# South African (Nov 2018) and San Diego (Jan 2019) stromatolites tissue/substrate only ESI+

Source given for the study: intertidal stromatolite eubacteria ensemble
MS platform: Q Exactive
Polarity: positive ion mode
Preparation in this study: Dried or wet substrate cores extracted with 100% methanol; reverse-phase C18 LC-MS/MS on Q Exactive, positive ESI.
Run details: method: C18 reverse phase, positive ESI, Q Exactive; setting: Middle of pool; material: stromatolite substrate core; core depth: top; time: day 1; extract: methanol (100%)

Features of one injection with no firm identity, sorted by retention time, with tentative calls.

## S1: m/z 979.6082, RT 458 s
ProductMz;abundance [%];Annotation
979.6083;100;C51H84N6NaO11+ precursor
383.1937;21;
297.1209;12;C15H18N2NaO3+
284.1258;11;C15H19NNaO3+
350.1687;7;C15H25N3NaO5+
710.3718;6;C35H53N5NaO9+
611.3044;6;
377.2409;5;
416.2887;5;C22H39N3NaO3+
331.2339;3;C15H31N4O4+
947.5833;3;C50H80N6NaO10+ (CH4O lost)
893.5354;3;C46H74N6NaO10+ (C5H10O lost)
274.1532;3;C13H21N3NaO2+
778.4644;3;
464.2374;3;
492.3030;2;
235.1054;2;C10H16N2NaO3+
266.1151;2;C15H17NNaO2+
318.1428;2;C14H21N3NaO4+
817.5228;2;
852.5119;2;
198.0527;2;C10H9NNaO2+
What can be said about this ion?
Likely formula C51H84N6O11 ([M+Na]+, ion C51H84N6NaO11+). Another ion of the same compound would help confirm this. Confidence 0.77.

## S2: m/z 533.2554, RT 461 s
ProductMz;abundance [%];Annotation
533.2548;100;C33H33N4O3+ precursor
515.2438;76;C33H31N4O2+ (H2O lost)
500.2225;10;C32H28N4O2+•
471.2552;5;C32H31N4+ (CH2O3 lost)
487.2503;4;C32H31N4O+ (CH2O2 lost)
471.1893;3;
453.3173;3;
172.9611;2;
325.7012;2;
503.1177;2;
75.9881;2;
Annotation?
Likely formula C33H32N4O3 ([M+H]+, ion C33H33N4O3+). Class: Tetrapyrroles and derivatives. Confidence 0.79.

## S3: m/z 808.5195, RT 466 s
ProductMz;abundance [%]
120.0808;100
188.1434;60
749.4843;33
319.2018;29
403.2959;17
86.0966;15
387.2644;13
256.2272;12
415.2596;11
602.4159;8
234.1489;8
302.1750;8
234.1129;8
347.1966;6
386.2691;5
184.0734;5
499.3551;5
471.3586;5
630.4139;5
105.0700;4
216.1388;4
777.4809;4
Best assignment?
Fragments with one fitting formula: 120.0808 C8H10N+, 86.0966 C5H12N+.

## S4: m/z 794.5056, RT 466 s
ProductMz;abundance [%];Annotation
120.0809;100;C8H10N+
188.1434;55;C13H18N+
319.2018;28;C18H27N2O3+
749.4846;26;C43H65N4O7+ (CH3NO lost)
403.2956;17;C24H39N2O3+
86.0966;13;C5H12N+
387.2647;11;C23H35N2O3+
256.2272;10;C15H30NO2+
415.2592;9;C24H35N2O4+
234.1489;8;C14H20NO2+
302.1752;8;C18H24NO3+
602.4168;7;C34H56N3O6+
234.1134;6;C13H16NO3+
386.2692;6;C24H36NO3+
105.0700;5;C8H9+
471.3595;5;C29H47N2O3+
216.1386;4;C14H18NO+
499.3549;4;C30H47N2O4+
347.1966;4;C19H27N2O4+
630.4117;3;
777.4786;3;
238.2165;3;
Which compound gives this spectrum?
Likely formula C44H64N4O8 ([M+NH4]+, ion C44H68N5O8+). Confidence 0.76.

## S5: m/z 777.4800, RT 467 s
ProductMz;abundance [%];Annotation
120.0808;100;C8H10N+
188.1434;61;C13H18N+
319.2018;26;C18H27N2O3+
749.4845;23;C43H65N4O7+ (CO lost)
403.2958;18;C24H39N2O3+
86.0966;15;C5H12N+
387.2642;12;C23H35N2O3+
415.2592;10;C24H35N2O4+
256.2273;10;C15H30NO2+
234.1487;9;C14H20NO2+
302.1751;8;C18H24NO3+
105.0700;7;C8H9+
234.1131;6;C13H16NO3+
499.3547;6;C30H47N2O4+
386.2684;6;C24H36NO3+
216.1382;5;C14H18NO+
347.1968;5;C19H27N2O4+
602.4169;4;C34H56N3O6+
471.3593;4;C29H47N2O3+
238.2164;3;
431.2899;3;
172.1331;3;
Identity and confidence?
Likely formula C44H64N4O8 ([M+H]+, ion C44H65N4O8+). Class: Peptidomimetics. Confidence 0.81.

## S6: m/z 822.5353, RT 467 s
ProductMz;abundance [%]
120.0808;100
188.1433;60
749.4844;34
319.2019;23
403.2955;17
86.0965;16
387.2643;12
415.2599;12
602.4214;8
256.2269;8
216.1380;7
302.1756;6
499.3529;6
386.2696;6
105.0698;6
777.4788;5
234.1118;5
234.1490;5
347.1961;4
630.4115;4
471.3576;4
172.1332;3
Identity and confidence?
Fragments with one fitting formula: 120.0808 C8H10N+, 105.0698 C8H9+, 86.0965 C5H12N+.

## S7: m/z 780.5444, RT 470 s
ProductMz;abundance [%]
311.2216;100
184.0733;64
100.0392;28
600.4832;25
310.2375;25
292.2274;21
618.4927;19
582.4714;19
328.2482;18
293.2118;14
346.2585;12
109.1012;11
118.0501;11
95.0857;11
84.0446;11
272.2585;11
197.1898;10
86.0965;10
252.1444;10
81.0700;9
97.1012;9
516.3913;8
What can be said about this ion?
Mass differences fit C6H10O5 to 618.4927. Fragments with one fitting formula: 118.0501 C4H8NO3+, 109.1012 C8H13+, 100.0392 C4H6NO2+, 97.1012 C7H13+, 95.0857 C7H11+, 86.0965 C5H12N+, 84.0446 C4H6NO+, 81.0700 C6H9+.

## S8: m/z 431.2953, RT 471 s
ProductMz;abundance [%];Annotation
133.0648;100;C9H9O+
203.1433;38;C14H19O+
157.1015;22;C12H13+
145.1012;17;C11H13+
119.0859;17;C9H11+
95.0857;15;C7H11+
107.0857;15;C8H11+
185.1327;14;C14H17+
93.0700;13;C7H9+
133.1012;12;C10H13+
81.0699;11;C6H9+
121.1013;11;C9H13+
147.1167;11;C11H15+
143.0854;10;C11H11+
90.9767;10;
197.1326;9;C15H17+
105.0700;9;C8H9+
91.0543;9;C7H7+
209.1320;9;C16H17+
131.0853;9;C10H11+
161.0964;8;C11H13O+
159.1169;8;C12H15+
What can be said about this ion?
Likely formula C30H38O2 ([M+H]+, ion C30H39O2+). Confidence 0.79.
Chance of each structure for C30H38O2 [M+H]+: 0.14 CC(C=O)=CC=CC(C)=CC=CC=C(C)C=CC=C(C)C=CC1=C(C)C(=O)CCC1(C)C (in silico); 0.86 not listed

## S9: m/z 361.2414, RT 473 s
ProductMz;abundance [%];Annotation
143.0162;100;C6H7O2S+
115.0212;26;C5H7OS+
175.0424;12;C7H11O3S+
89.0056;9;C3H5OS+
119.0166;3;
161.0266;2;
88.8944;2;
112.1418;2;
What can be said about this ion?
Tentatively methyl 3-(3-dodecoxy-3-oxopropyl)sulfanylpropanoate, CCCCCCCCCCCCOC(=O)CCSCCC(=O)OC or a related isomer (C19H36O4S, [M+H]+). Confidence 0.51.
Chance of each structure for C19H36O4S [M+H]+: 0.51 methyl 3-(3-dodecoxy-3-oxopropyl)sulfanylpropanoate, CCCCCCCCCCCCOC(=O)CCSCCC(=O)OC; 0.04 3-(3-oxo-3-tridecoxypropyl)sulfanylpropanoic acid, CCCCCCCCCCCCCOC(=O)CCSCCC(=O)O; 0.45 not listed

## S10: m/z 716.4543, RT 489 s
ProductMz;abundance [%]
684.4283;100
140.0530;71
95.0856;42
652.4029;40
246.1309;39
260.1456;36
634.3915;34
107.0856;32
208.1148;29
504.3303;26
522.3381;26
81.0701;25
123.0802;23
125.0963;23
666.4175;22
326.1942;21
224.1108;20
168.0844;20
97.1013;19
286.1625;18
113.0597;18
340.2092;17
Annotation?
Mass differences fit CH4O to 684.4283. Fragments with one fitting formula: 125.0963 C8H13O+, 123.0802 C8H11O+, 113.0597 C6H9O2+, 107.0856 C8H11+, 97.1013 C7H13+, 95.0856 C7H11+, 81.0701 C6H9+.

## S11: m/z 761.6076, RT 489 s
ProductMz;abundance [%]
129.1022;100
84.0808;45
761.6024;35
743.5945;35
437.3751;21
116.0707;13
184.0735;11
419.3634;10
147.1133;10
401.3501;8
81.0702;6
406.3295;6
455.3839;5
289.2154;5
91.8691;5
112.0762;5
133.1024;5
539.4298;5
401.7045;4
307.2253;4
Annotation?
Fragments with one fitting formula: 147.1133 C6H15N2O2+, 129.1022 C6H13N2O+, 116.0707 C5H10NO2+, 84.0808 C5H10N+, 81.0702 C6H9+.

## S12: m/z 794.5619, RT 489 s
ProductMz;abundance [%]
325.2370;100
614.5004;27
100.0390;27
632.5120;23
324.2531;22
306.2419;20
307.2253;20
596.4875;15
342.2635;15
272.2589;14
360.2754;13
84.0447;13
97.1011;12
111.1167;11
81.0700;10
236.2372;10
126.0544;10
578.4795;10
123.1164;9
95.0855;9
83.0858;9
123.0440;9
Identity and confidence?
Fragments with one fitting formula: 123.1164 C9H15+, 123.0440 C7H7O2+, 111.1167 C8H15+, 100.0390 C4H6NO2+, 97.1011 C7H13+, 95.0855 C7H11+, 84.0447 C4H6NO+, 83.0858 C6H11+, 81.0700 C6H9+.

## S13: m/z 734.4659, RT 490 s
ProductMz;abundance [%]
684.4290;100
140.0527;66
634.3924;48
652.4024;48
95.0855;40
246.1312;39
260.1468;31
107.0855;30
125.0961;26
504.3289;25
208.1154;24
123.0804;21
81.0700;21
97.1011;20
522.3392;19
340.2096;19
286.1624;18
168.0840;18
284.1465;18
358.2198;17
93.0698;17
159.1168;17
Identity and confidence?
Ranked ion formulas (unconfirmed): C41H68NO8S+ 0.10. Fragments with one fitting formula: 159.1168 C12H15+, 125.0961 C8H13O+, 123.0804 C8H11O+, 107.0855 C8H11+, 97.1011 C7H13+, 95.0855 C7H11+, 93.0698 C7H9+, 81.0700 C6H9+.

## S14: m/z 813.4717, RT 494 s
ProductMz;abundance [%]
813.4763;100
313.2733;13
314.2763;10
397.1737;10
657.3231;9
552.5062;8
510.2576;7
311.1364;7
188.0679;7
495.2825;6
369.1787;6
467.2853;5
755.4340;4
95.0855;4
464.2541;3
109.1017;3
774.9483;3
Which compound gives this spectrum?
Fragments with one fitting formula: 109.1017 C8H13+, 95.0855 C7H11+.

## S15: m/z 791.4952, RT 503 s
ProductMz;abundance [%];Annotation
120.0809;100;C8H10N+
188.1435;58;C13H18N+
305.1867;27;C17H25N2O3+
763.5021;23;C44H67N4O7+ (CO lost)
86.0966;18;C5H12N+
373.2485;13;C22H33N2O3+
431.3281;13;C26H43N2O3+
401.2432;13;C23H33N2O4+
288.1586;10;
284.2581;9;C17H34NO2+
105.0701;8;C8H9+
234.1491;7;C14H20NO2+
220.0974;6;C12H14NO3+
216.1392;6;C14H18NO+
414.3019;5;C26H40NO3+
333.1830;5;
527.3802;4;C27H51N4O6+
616.4288;4;
184.0733;4;
266.2486;4;
499.3893;3;
148.0757;3;
Identity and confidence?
Ion formula probably C45H67N4O8+. Confidence 0.58.
